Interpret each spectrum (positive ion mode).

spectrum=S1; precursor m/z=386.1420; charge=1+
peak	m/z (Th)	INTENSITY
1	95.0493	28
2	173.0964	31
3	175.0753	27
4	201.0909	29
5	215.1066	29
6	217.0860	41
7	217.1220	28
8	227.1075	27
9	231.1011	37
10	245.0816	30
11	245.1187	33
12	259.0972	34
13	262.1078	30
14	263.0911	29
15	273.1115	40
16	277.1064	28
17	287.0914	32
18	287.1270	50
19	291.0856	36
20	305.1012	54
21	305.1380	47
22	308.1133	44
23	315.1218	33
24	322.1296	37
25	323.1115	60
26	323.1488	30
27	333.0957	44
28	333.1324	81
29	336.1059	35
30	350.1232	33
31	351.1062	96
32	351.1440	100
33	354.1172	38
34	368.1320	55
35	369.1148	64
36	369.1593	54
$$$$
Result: Mass differences fit NH3 to 369.1148, H2O to 368.1320. By mass alone: 95.0493 C6H7O+. Retention time: 3.0 min.

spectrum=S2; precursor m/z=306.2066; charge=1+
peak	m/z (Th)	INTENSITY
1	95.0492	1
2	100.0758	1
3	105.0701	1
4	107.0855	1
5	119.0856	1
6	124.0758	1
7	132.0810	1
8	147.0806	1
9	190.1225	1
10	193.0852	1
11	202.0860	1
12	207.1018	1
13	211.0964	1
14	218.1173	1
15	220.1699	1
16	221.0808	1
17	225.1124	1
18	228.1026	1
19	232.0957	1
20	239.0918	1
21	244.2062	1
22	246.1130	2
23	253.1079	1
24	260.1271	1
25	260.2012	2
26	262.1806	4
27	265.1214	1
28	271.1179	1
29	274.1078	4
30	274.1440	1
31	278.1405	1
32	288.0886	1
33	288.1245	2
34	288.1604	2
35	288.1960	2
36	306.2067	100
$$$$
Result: Ion formula C18H28NO3+; adduct and structure open. Retention time: 3.1 min.

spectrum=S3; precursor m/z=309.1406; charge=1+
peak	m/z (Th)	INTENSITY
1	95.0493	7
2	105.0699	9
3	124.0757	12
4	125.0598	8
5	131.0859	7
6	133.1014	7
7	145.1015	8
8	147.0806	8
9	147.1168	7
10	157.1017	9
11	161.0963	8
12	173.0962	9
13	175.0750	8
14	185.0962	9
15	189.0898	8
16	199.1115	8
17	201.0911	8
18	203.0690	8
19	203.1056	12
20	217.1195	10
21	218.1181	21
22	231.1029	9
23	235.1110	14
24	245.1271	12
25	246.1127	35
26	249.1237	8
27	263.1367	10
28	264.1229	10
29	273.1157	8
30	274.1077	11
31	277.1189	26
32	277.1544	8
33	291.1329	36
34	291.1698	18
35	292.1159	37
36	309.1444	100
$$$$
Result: Probably not a sample metabolite as such: calcium adduct ion, CaC10H27N3O3S+. Retention time: 3.0 min.

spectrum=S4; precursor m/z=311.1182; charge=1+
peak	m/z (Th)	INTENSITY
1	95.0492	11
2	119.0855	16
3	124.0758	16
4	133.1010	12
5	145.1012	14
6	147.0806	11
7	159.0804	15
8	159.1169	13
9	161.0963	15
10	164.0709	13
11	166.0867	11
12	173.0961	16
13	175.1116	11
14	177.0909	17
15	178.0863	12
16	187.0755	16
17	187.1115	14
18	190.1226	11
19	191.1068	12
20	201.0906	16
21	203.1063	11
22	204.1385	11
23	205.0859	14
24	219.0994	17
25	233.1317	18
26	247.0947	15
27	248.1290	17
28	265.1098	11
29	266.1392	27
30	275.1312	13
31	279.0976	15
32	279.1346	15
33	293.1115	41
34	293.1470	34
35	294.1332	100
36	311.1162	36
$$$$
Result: By mass alone: 166.0867 C9H12NO2+, 159.1169 C12H15+, 124.0758 C7H10NO+, 119.0855 C9H11+, 95.0492 C6H7O+. Retention time: 2.9 min.

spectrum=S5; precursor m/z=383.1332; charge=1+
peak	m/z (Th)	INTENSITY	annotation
1	95.0493	26	C6H7O+
2	152.0713	28
3	157.1017	26	C12H13+
4	161.0960	27	C11H13O+
5	173.0960	30	C12H13O+
6	175.0756	26	C11H11O2+
7	185.0962	28	C13H13O+
8	187.1116	25	C13H15O+
9	193.1199	25
10	203.1061	25	C13H15O2+
11	213.0915	40	C14H13O2+
12	215.1061	29	C14H15O2+
13	217.0847	28
14	227.1071	36	C15H15O2+
15	231.1012	36	C14H15O3+
16	241.0860	32	C15H13O3+
17	255.1014	25	C16H15O3+
18	259.0976	37	C15H15O4+
19	273.1132	43	C16H17O4+
20	277.1152	29
21	287.0906	25	C16H15O5+ (C2H8O4 lost)
22	291.1249	25
23	301.1082	47	C17H17O5+ (CH6O4 lost)
24	305.1075	36
25	309.1438	31
26	319.1201	59
27	321.1824	29
28	333.1078	25
29	337.1277	41	C17H21O7+ (CH2O2 lost)
30	347.1153	52
31	347.1575	32
32	351.1178	49
33	365.1277	73
34	365.1697	60
35	366.1147	25
36	383.1344	100	precursor
$$$$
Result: C18H23O9+; most likely C18H22O9 as [M+H]+. No structure assigned. Retention time: 3.0 min.

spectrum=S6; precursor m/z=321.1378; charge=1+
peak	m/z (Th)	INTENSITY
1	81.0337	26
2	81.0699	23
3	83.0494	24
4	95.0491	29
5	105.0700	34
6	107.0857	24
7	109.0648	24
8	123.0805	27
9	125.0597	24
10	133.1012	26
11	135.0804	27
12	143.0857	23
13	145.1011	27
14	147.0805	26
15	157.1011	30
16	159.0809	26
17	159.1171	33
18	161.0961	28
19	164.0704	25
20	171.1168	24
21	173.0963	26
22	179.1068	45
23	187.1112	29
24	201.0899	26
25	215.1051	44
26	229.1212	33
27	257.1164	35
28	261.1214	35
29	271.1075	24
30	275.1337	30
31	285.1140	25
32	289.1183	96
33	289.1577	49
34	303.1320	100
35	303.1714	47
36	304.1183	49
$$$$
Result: By mass alone: 171.1168 C13H15+, 159.1171 C12H15+, 157.1011 C12H13+, 143.0857 C11H11+, 135.0804 C9H11O+, 125.0597 C7H9O2+, 123.0805 C8H11O+, 109.0648 C7H9O+, 107.0857 C8H11+, 105.0700 C8H9+, 95.0491 C6H7O+, 83.0494 C5H7O+, 81.0699 C6H9+, 81.0337 C5H5O+. Retention time: 3.2 min.

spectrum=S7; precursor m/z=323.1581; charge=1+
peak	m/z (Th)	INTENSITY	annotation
1	95.0494	5	C6H7O+
2	105.0699	6	C8H9+
3	109.0649	6	C7H9O+
4	119.0855	5	C9H11+
5	124.0759	6	C7H10NO+
6	131.0858	5	C10H11+
7	143.0859	6	C11H11+
8	145.1015	6
9	159.0804	5	C11H11O+
10	161.0963	8	C11H13O+
11	171.1165	5	C13H15+
12	173.0963	7	C12H13O+
13	175.0757	6	C11H11O2+
14	185.0960	5	C13H13O+
15	189.0901	6	C12H13O2+
16	199.0741	5
17	199.1116	5	C14H15O+
18	203.1060	7	C13H15O2+
19	217.0841	8
20	217.1234	5	C14H17O2+
21	231.0996	8
22	255.1138	5	C15H15N2O2+ (CH8O3 lost)
23	259.0995	7
24	259.1344	7
25	263.1402	7	C14H19N2O3+ (C2H4O2 lost)
26	273.1238	20	C15H17N2O3+ (CH6O2 lost)
27	277.1120	8
28	277.1505	7
29	287.1367	11
30	291.0985	8
31	291.1346	21	C15H19N2O4+ (CH4O lost)
32	305.1101	15
33	305.1490	29	C16H21N2O4+ (H2O lost)
34	305.1877	9
35	306.1348	6	C16H20NO5+ (NH3 lost)
36	323.1602	100	precursor
$$$$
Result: Best ion formula, uncertain: C16H23N2O5+. Retention time: 3.0 min.

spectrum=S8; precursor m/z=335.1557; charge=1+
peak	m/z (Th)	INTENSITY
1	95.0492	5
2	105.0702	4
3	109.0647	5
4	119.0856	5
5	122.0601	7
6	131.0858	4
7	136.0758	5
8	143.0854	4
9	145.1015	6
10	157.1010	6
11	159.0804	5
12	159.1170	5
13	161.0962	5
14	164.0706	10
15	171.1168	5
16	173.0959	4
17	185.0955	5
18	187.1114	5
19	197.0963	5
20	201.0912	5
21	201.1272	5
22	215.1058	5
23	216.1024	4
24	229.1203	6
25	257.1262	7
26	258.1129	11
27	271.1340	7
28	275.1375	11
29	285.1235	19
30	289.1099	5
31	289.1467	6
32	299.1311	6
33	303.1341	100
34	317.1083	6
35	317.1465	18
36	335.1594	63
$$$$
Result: By mass alone: 157.1010 C12H13+, 122.0601 C7H8NO+, 95.0492 C6H7O+. Retention time: 3.2 min.

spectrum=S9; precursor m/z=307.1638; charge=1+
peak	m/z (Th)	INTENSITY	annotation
1	229.1345	9	C14H17N2O+ (C2H6O3 lost)
2	234.1362	3
3	257.1285	4	C15H17N2O2+ (CH6O2 lost)
4	261.1604	8	C15H21N2O2+ (CH2O2 lost)
5	275.1391	13	C15H19N2O3+ (CH4O lost)
6	289.1549	78	C16H21N2O3+ (H2O lost)
7	307.1657	100	precursor
$$$$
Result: C16H23N2O4+; most likely C16H22N2O4 as [M+H]+. No structure assigned. Retention time: 3.1 min.

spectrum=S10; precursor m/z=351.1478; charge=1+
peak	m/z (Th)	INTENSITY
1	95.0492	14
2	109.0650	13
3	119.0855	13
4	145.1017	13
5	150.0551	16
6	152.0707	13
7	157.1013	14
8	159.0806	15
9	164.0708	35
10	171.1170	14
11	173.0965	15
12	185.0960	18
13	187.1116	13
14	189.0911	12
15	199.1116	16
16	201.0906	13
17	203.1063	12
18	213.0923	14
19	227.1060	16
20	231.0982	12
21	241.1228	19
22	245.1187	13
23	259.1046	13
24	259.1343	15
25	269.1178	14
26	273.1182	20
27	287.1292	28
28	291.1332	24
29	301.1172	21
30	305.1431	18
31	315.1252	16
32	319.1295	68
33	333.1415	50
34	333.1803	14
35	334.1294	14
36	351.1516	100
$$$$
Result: Probably not a sample metabolite as such: calcium adduct ion, CaC12H29N3O4S+. Retention time: 3.2 min.

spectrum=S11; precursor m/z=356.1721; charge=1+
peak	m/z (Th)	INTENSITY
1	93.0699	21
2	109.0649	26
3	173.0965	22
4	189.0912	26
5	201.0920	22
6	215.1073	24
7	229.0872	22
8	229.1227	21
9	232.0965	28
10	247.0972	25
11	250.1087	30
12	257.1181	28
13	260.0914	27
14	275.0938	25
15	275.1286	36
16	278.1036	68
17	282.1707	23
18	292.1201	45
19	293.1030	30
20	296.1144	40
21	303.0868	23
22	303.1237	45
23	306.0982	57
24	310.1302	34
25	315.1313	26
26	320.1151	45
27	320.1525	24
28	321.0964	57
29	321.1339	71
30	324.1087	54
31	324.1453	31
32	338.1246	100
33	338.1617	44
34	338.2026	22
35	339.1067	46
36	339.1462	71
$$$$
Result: Mass differences fit NH3 to 339.1462, H2O to 338.1617, H2O + NH3 to 321.1339, C2H6O to 310.1302. By mass alone: 109.0649 C7H9O+, 93.0699 C7H9+. Retention time: 3.0 min.

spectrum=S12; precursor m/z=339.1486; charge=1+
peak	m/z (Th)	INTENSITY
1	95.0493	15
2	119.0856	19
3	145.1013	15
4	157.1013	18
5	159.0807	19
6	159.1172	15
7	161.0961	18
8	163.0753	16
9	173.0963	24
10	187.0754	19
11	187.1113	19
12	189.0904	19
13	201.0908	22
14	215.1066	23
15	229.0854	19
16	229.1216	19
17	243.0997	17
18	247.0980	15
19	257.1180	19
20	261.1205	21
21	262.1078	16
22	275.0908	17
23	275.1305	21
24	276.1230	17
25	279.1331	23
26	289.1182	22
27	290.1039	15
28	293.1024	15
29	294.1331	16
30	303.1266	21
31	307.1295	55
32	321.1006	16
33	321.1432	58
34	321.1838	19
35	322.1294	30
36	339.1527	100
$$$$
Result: Probably not a sample metabolite as such: calcium adduct ion, CaC11H29N3O4S+. Retention time: 3.0 min.

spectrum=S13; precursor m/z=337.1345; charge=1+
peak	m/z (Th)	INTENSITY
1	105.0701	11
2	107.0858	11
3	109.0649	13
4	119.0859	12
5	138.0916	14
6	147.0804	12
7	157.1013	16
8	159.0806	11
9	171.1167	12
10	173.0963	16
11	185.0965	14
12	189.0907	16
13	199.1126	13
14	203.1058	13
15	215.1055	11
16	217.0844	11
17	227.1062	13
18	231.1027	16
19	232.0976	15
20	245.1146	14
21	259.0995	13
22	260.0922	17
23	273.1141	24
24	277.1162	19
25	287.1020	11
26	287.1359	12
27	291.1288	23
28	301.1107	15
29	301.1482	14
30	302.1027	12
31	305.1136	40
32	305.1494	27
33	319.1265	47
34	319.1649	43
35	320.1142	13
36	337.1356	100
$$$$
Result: Mass differences fit CH2O2 to 291.1288. By mass alone: 171.1167 C13H15+, 157.1013 C12H13+, 138.0916 C8H12NO+, 119.0859 C9H11+, 109.0649 C7H9O+, 107.0858 C8H11+, 105.0701 C8H9+. Retention time: 3.0 min.

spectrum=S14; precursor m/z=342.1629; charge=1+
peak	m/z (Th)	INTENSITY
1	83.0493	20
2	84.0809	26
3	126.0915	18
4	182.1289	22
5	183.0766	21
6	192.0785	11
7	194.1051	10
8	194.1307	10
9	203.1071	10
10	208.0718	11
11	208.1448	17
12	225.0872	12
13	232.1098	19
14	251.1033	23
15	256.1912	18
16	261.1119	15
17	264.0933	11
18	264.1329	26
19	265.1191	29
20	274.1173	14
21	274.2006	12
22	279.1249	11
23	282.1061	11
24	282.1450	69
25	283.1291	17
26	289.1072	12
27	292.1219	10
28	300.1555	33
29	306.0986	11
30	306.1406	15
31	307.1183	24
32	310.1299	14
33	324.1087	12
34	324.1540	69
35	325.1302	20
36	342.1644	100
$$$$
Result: By mass alone: 126.0915 C7H12NO+, 84.0809 C5H10N+, 83.0493 C5H7O+. Commonly read as 84.0809 (lysine or pipecolate immonium), though other structures fit. Tentative formulas, best first: C19H24N3OS+, score 0.40. Retention time: 3.1 min.

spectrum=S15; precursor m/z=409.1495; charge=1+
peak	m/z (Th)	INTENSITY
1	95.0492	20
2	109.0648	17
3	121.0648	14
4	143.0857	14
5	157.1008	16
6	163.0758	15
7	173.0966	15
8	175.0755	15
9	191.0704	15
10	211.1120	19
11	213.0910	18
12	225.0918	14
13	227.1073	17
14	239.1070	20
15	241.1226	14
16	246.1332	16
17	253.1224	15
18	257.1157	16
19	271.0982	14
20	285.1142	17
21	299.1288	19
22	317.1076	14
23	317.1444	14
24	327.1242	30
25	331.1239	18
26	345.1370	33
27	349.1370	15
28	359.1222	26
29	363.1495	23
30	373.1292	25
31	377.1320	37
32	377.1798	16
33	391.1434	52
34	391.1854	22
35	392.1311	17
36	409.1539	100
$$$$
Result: Mass differences fit 2 H2O to 373.1292. By mass alone: 157.1008 C12H13+, 143.0857 C11H11+, 121.0648 C8H9O+, 109.0648 C7H9O+, 95.0492 C6H7O+. Retention time: 3.0 min.

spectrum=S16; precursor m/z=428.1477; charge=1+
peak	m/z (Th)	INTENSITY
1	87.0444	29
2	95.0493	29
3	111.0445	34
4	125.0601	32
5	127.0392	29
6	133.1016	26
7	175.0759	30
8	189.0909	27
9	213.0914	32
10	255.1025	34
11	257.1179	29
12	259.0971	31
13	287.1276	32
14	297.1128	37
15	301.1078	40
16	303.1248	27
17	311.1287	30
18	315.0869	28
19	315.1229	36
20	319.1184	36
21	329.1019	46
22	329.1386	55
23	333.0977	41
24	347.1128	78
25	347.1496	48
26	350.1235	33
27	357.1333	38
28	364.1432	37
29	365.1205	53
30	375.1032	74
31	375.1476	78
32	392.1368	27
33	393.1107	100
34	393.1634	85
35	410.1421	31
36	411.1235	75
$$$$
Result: Mass differences fit H2O + NH3 to 393.1107, C2H8NO4P to 287.1276. By mass alone: 127.0392 C6H7O3+, 125.0601 C7H9O2+, 111.0445 C6H7O2+, 95.0493 C6H7O+, 87.0444 C4H7O2+. Retention time: 3.0 min.

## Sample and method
Source given for the study: environmental samples
Acquired on: Q Exactive
Study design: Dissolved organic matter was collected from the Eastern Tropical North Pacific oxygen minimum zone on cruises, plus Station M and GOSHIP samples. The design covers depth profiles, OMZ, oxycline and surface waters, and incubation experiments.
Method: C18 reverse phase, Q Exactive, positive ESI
Extract: solid phase extraction (PPL), methanol
Material: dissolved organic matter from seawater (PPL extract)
Title: Lab ETNP 2017 and 2018
Keywords: DOM, marine metabolomes
